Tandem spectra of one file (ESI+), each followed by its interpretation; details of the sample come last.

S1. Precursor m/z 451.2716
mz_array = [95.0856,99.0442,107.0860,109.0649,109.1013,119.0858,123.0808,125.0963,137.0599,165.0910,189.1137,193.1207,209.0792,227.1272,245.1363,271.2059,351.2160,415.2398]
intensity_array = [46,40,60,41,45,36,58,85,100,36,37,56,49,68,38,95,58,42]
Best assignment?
Small ions: 119.0858 C9H11+, 109.1013 C8H13+, 107.0860 C8H11+, 95.0856 C7H11+. No confident formula. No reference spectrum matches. RT 248 s.

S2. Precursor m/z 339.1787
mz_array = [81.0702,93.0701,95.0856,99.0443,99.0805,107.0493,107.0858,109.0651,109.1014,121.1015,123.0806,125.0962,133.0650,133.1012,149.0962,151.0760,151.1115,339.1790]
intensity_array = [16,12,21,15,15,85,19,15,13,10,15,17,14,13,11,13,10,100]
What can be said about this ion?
Ion C16H28NaO6+, likely [M+Na]+ of C16H28O6; structure open. Another ion of the same compound would help confirm this. RT 248 s.
Assigned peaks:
339.1790 = precursor
151.1115 = C10H15O+
151.0760 = C9H11O2+
149.0962 = C10H13O+
133.0650 = C9H9O+
109.1014 = C8H13+
109.0651 = C7H9O+
107.0858 = C8H11+
107.0493 = C7H7O+
99.0805 = C6H11O+
99.0443 = C5H7O2+
95.0856 = C7H11+
93.0701 = C7H9+
81.0702 = C6H9+

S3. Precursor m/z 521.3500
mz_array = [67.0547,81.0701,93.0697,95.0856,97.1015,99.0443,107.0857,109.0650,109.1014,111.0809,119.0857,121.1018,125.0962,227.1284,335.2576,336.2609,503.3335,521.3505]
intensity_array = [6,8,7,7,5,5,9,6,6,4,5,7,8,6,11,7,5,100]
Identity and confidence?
Best ion formula, uncertain: C30H49O7+. Another ion of the same compound would help confirm this. RT 246 s.
Assigned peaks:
521.3505 = precursor
335.2576 = C21H35O3+
227.1284 = C12H19O4+
119.0857 = C9H11+
111.0809 = C7H11O+
109.1014 = C8H13+
109.0650 = C7H9O+
107.0857 = C8H11+
99.0443 = C5H7O2+
97.1015 = C7H13+
95.0856 = C7H11+
93.0697 = C7H9+
81.0701 = C6H9+
67.0547 = C5H7+

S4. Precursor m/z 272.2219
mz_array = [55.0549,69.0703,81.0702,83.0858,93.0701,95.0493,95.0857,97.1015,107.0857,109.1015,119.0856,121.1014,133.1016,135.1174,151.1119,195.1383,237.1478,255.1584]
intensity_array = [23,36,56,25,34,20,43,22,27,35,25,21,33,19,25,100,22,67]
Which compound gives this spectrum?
Ion C15H30NO3+, likely [M+NH4]+ of C15H26O3; structure open. RT 250 s.
Assigned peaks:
195.1383 = C12H19O2+ (loss of C3H11NO)
119.0856 = C9H11+
109.1015 = C8H13+
107.0857 = C8H11+
97.1015 = C7H13+
95.0857 = C7H11+
95.0493 = C6H7O+
93.0701 = C7H9+
83.0858 = C6H11+
81.0702 = C6H9+
69.0703 = C5H9+
55.0549 = C4H7+

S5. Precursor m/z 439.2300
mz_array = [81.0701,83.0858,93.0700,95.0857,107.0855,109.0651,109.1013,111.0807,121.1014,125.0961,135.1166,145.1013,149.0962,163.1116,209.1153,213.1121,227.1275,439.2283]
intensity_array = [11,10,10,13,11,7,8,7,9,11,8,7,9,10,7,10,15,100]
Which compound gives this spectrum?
Best ion formula, uncertain: C21H36NaO8+. This scan alone may not settle the call. RT 248 s.
Assigned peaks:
439.2283 = precursor
227.1275 = C12H19O4+
213.1121 = C11H17O4+
209.1153 = C10H18NaO3+
163.1116 = C11H15O+
149.0962 = C10H13O+
145.1013 = C11H13+
111.0807 = C7H11O+
109.1013 = C8H13+
109.0651 = C7H9O+
107.0855 = C8H11+
95.0857 = C7H11+
93.0700 = C7H9+
83.0858 = C6H11+
81.0701 = C6H9+

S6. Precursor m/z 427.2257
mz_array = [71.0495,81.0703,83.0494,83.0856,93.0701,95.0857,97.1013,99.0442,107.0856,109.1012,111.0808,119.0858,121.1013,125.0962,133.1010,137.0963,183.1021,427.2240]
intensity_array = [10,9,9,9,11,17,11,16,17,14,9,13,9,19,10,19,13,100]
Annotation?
Small ions: 119.0858 C9H11+, 109.1012 C8H13+, 107.0856 C8H11+, 97.1013 C7H13+, 95.0857 C7H11+, 93.0701 C7H9+, 83.0856 C6H11+, 81.0703 C6H9+. Candidate ion formulas, none certain: C22H36O6P+ 0.39. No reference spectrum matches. RT 247 s.

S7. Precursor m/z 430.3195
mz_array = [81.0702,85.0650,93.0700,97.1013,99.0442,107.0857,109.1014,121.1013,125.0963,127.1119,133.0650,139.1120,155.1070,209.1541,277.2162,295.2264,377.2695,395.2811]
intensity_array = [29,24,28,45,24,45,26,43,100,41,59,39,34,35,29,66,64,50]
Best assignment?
Best ion formula, uncertain: C23H44NO6+. This scan alone may not settle the call. RT 250 s.
Assigned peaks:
395.2811 = C23H39O5+ (loss of H2O + NH3)
377.2695 = C23H37O4+ (loss of 2 H2O + NH3)
295.2264 = C18H31O3+
209.1541 = C13H21O2+
155.1070 = C9H15O2+
139.1120 = C9H15O+
133.0650 = C9H9O+
127.1119 = C8H15O+
109.1014 = C8H13+
107.0857 = C8H11+
99.0442 = C5H7O2+
97.1013 = C7H13+
93.0700 = C7H9+
85.0650 = C5H9O+
81.0702 = C6H9+

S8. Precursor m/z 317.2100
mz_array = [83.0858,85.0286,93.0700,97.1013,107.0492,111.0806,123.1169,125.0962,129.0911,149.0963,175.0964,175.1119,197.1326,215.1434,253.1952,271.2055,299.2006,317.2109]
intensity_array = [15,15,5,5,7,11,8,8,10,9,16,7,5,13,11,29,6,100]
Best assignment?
Best ion formula, uncertain: C20H29O3+. RT 247 s.
Assigned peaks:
317.2109 = precursor
299.2006 = C20H27O2+ (loss of H2O)
271.2055 = C19H27O+ (loss of CH2O2)
253.1952 = C19H25+ (loss of CH2O2 + H2O)
215.1434 = C15H19O+
197.1326 = C15H17+
175.1119 = C12H15O+
149.0963 = C10H13O+
129.0911 = C7H13O2+
123.1169 = C9H15+
111.0806 = C7H11O+
107.0492 = C7H7O+
97.1013 = C7H13+
93.0700 = C7H9+
85.0286 = C4H5O2+
83.0858 = C6H11+

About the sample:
Source: Homo sapiens
Instrument: Q Exactive
Preparation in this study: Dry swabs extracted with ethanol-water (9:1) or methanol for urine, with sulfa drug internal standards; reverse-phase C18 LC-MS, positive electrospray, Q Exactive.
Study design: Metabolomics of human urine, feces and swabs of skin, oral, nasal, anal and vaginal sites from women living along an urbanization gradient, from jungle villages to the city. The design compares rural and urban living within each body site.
Sample: extract: ethanol-water (9:1); method: C18 positive ESI, Q Exactive; clinical group: healthy; material: vagina
Project: Amerindians UrbanizationGradient
Keywords: feces, urine, skin, urban
